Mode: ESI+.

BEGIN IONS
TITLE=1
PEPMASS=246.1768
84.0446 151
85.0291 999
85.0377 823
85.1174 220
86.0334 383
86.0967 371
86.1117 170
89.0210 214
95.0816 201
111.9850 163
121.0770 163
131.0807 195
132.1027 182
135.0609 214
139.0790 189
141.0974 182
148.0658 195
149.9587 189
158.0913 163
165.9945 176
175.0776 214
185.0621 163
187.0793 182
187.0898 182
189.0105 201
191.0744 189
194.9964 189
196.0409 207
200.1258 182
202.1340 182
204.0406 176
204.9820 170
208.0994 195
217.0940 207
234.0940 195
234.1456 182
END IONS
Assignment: No confident match or formula. Observed at 417 s.

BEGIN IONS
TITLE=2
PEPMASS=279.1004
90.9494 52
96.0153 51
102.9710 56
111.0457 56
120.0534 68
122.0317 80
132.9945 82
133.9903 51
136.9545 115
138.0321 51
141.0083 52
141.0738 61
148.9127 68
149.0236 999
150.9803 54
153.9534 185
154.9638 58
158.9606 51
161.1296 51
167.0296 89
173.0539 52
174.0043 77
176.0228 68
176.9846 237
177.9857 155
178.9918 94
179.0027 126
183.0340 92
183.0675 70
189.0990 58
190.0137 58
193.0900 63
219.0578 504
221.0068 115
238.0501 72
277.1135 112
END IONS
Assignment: Small ions: 173.0539 C6H9N2O4+, 111.0457 C6H7O2+. Observed at 454 s.

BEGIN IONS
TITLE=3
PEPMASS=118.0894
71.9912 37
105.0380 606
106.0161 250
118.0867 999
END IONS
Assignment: Ion formula probably C5H12NO2+. Observed at 471 s.

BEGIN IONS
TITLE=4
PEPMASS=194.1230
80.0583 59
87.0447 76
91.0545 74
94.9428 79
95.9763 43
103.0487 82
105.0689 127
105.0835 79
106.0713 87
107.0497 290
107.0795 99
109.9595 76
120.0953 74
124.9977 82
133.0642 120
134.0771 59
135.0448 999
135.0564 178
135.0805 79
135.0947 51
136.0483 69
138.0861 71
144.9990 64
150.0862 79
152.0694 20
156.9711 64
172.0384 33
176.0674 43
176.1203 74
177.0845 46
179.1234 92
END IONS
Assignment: Small ions: 103.0487 C3H7N2O2+. Observed at 478 s.

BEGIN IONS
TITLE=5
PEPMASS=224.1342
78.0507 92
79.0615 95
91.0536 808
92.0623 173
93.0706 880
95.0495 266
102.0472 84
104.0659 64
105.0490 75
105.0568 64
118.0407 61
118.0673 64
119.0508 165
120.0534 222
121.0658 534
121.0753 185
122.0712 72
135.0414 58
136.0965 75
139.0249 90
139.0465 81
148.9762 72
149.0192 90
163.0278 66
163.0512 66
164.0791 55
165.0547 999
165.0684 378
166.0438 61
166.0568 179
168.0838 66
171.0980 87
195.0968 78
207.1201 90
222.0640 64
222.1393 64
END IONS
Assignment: No confident match or formula. Observed at 480 s.

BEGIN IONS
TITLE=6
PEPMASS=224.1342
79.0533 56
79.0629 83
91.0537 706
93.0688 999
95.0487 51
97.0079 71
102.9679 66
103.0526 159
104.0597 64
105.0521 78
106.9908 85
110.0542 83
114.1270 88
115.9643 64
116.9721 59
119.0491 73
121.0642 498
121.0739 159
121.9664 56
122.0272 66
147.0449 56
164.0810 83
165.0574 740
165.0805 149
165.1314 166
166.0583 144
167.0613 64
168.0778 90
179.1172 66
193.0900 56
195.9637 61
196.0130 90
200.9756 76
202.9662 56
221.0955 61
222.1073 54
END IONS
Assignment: Candidate ion formulas, none certain: C9H22NO3S+, score 0.19. Neutral losses: C3H9N to 165.0574. Small ions: 114.1270 C7H16N+. Observed at 500 s.

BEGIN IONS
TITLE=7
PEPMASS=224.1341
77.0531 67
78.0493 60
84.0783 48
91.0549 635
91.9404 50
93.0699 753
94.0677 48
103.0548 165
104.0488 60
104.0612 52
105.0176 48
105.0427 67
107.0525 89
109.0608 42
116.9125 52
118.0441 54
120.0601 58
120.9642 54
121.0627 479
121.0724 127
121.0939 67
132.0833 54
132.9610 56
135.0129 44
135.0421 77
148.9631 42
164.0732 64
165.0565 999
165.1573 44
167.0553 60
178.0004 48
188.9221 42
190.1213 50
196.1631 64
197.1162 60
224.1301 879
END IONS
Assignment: Candidate ion formulas, none certain: C9H22NO3S+, score 0.37. Observed at 503 s.

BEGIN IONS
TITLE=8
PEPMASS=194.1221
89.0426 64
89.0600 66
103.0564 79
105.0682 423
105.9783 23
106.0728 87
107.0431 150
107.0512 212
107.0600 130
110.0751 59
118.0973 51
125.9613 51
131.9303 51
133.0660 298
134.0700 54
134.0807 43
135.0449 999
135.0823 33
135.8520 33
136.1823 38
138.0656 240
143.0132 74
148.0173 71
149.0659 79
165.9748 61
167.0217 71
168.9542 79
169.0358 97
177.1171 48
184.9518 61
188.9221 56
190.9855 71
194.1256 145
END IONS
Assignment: Small ions: 89.0600 C4H9O2+. Observed at 509 s.

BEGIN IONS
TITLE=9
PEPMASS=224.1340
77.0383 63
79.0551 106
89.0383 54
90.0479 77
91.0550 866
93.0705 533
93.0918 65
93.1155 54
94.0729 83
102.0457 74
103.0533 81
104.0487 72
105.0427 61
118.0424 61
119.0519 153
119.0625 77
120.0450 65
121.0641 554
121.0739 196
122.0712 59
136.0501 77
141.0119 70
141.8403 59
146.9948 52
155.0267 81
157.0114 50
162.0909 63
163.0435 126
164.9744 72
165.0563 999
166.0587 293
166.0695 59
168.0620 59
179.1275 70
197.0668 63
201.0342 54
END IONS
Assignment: Candidate ion formulas, none certain: C9H22NO3S+, score 0.52. Under C9H22NO3S+: main product ions: 165.0563 C6H13O3S+, 121.0641 C8H9O+, 119.0519 C5H11OS+, 103.0533 C8H7+, 93.0705 C7H9+, 91.0550 C7H7+, 89.0383 C7H5+, 79.0551 C6H7+, 77.0383 C6H5+. Observed at 514 s.

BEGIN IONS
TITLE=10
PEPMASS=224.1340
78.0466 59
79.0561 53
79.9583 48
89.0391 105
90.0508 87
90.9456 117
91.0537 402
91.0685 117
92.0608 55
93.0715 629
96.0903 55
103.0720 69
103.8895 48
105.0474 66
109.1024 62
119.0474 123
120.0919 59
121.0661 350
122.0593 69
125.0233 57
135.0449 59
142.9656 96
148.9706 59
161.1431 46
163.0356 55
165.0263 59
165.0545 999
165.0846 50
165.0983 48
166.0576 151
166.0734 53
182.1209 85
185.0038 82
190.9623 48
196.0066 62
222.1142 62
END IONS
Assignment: No confident match or formula. Observed at 530 s.

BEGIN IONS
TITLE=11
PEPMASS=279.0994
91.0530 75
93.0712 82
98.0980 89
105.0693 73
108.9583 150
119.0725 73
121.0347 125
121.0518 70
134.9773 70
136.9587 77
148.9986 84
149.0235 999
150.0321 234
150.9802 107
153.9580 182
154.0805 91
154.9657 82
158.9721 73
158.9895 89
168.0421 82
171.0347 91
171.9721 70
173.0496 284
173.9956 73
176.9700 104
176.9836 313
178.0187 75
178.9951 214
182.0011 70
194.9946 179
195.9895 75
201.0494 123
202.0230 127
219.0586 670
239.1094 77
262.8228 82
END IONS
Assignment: Neutral losses: C6H6 to 201.0494. Small ions: 98.0980 C6H12N+, 93.0712 C7H9+. Observed at 532 s.

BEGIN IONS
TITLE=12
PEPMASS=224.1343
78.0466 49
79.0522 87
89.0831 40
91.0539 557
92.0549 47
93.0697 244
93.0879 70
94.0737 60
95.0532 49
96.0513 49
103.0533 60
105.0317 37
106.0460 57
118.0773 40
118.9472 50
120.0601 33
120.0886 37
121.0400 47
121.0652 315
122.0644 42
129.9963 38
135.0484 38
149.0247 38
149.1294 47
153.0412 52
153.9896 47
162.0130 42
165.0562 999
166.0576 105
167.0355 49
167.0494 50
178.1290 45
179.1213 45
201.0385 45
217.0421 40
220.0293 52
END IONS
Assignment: Candidate ion formulas, none certain: C9H22NO3S+, score 0.53. Top candidate: [M+H]+ of C9H21NO3S. Under C9H22NO3S+: peaks explained: 165.0562 C6H13O3S+, 122.0644 C4H12NOS+, 121.0652 C8H9O+, 103.0533 C8H7+, 93.0697 C7H9+, 91.0539 C7H7+. Observed at 538 s.

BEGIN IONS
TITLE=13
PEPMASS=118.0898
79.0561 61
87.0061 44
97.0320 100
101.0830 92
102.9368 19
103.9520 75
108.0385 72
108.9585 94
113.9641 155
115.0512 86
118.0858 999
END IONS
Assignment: Unassigned. Observed at 539 s.

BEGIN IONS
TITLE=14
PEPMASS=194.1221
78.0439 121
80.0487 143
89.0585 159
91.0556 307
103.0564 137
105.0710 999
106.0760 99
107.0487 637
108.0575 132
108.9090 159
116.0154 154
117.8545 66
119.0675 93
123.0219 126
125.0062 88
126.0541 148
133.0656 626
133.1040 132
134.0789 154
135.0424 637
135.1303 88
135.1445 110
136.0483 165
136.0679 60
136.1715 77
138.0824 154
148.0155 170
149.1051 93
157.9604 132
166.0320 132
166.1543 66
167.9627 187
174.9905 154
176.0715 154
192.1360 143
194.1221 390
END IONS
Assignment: Neutral losses: C3H9NO2 to 103.0564. Observed at 539 s.

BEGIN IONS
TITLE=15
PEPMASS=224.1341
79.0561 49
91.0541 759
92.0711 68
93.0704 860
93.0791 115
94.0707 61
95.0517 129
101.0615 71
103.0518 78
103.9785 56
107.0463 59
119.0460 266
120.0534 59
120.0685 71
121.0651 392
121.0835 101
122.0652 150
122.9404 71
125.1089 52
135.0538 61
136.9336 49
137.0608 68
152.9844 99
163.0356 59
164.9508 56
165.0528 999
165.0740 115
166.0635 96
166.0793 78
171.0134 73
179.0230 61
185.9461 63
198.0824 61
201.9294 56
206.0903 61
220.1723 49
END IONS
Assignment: Small ions: 92.0711 C3H10NO2+. Observed at 540 s.

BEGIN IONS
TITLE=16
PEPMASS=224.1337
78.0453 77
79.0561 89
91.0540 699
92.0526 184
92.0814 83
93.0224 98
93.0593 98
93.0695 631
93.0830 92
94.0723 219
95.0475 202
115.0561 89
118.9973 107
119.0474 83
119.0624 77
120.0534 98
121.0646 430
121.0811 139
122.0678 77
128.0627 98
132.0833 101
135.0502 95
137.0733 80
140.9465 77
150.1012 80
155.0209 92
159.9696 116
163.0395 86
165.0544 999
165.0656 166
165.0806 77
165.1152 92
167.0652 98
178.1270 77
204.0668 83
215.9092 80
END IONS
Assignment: Unassigned. Observed at 544 s.
